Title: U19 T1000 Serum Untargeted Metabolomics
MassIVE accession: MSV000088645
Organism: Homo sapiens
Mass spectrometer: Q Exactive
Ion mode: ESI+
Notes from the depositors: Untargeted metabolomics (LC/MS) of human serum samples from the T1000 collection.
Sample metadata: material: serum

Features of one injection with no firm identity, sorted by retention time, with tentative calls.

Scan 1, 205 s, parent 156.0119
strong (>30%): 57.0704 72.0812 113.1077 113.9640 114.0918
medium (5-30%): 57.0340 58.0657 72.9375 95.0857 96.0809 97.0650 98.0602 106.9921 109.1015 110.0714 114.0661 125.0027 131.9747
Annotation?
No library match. No formula scored well. Neutral losses: C3H6 to 113.9640. Small ions: 57.0340 C3H5O+.

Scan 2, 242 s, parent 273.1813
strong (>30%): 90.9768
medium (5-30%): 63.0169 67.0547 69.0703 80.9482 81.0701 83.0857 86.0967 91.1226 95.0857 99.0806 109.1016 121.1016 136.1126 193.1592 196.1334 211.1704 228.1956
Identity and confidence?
Tentative composition C13H25N2O4+. The call may need more than this one scan. Much of the strong signal is not assigned to this ion.

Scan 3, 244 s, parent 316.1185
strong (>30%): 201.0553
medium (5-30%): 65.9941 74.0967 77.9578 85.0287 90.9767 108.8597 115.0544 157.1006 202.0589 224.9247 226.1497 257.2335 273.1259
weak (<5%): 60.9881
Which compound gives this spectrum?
Ion formula C17H18NO5+; adduct and structure open. This scan alone may not settle the call.
Peak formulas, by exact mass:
- 85.0287 = C4H5O2+
- 115.0544 = C9H7+
- 157.1006 = C12H13+
- 201.0553 = C12H9O3+
